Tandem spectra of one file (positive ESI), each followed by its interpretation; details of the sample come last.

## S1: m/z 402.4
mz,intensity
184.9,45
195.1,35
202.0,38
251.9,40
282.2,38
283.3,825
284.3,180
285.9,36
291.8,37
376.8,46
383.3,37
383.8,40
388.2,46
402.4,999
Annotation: Tentatively 2-hexadecanoyloxyethyl-bis(2-hydroxyethyl)-methylazanium, CCCCCCCCCCCCCCCC(=O)OCC[N+](C)(CCO)CCO or a related isomer (C23H48NO4, [M]+). This scan alone may not settle the call. Observed at 813 s.
Possible structures (probability): 2-hexadecanoyloxyethyl-bis(2-hydroxyethyl)-methylazanium, CCCCCCCCCCCCCCCC(=O)OCC[N+](C)(CCO)CCO as [M]+, p=0.64 | 2-[2-[2-(methylamino)ethoxy]ethoxy]ethyl hexadecanoate, CCCCCCCCCCCCCCCC(=O)OCCOCCOCCNC as [M+H]+, p=0.03 | not listed, p=0.33

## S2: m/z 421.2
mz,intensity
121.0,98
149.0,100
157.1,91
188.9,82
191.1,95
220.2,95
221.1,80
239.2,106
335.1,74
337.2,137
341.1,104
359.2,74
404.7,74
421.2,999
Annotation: Ion formula probably C18H39NaO7P+. This ion alone may not settle the call. Observed at 936 s.

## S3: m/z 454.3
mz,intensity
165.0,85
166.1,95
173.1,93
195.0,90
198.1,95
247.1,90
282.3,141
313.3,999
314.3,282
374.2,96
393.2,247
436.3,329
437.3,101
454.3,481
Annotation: A weak lead: LPE 16:0, C21H44NO7P, [M+H]+. Observed at 879 s.

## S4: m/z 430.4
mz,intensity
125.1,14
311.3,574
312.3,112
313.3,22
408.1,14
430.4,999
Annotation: Tentatively bis(2-hydroxyethyl)-methyl-(2-octadecanoyloxyethyl)azanium, CCCCCCCCCCCCCCCCCC(=O)OCC[N+](C)(CCO)CCO or a related isomer (C25H52NO4, [M]+). Observed at 871 s.
Possible structures (probability): bis(2-hydroxyethyl)-methyl-(2-octadecanoyloxyethyl)azanium, CCCCCCCCCCCCCCCCCC(=O)OCC[N+](C)(CCO)CCO as [M]+, p=0.60 | 2-(2-prop-2-enoxyethoxy)ethyl octadecanoate, C=CCOCCOCCOC(=O)CCCCCCCCCCCCCCCCC as [M+NH4]+, p=0.04 | 2-[2-[2-(methylamino)ethoxy]ethoxy]ethyl octadecanoate, CCCCCCCCCCCCCCCCCC(=O)OCCOCCOCCNC as [M+H]+, p=0.03 | not listed, p=0.33

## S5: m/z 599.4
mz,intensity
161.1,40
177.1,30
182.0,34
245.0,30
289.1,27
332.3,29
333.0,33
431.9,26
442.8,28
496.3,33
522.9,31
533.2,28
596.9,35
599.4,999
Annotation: Ion formula probably C32H64NaO8+. This ion alone may not settle the call. Observed at 1060 s.

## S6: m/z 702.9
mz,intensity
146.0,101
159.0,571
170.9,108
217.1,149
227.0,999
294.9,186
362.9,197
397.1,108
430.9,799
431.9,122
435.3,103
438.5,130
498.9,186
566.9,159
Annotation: Likely salt cluster ion: C10H6O16F6Na9+. This scan alone may not settle the call. Observed at 1206 s.

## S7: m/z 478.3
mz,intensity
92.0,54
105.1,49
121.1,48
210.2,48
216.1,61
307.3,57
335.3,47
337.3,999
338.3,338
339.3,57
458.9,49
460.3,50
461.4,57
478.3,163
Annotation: Ion formula probably C23H45NO7P+. This scan alone may not settle the call. Observed at 839 s.

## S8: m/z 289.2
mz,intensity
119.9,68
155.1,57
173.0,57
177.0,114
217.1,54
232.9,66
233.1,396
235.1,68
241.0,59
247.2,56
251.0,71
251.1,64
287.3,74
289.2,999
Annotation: Tentatively Triisobutyl phosphate, CC(C)COP(=O)(OCC(C)C)OCC(C)C or a related isomer (C12H27O4P, [M+Na]+). Observed at 893 s.

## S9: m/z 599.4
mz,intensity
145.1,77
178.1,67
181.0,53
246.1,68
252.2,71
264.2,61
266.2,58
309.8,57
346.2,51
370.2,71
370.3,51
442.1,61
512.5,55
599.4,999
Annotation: Ion formula probably C32H64NaO8+. This ion alone may not settle the call. Observed at 1059 s.

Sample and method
Organism or sample type: Peltigera hymenina (lichen)
Mass spectrometer: maXis
Material: lichen surface scrape
Method: UHPLC C18, Maxis Q-TOF, positive ESI
Extract: 50:50 acetonitrile/water
Project: Peltigera sp Lichen Average Surface Scrape
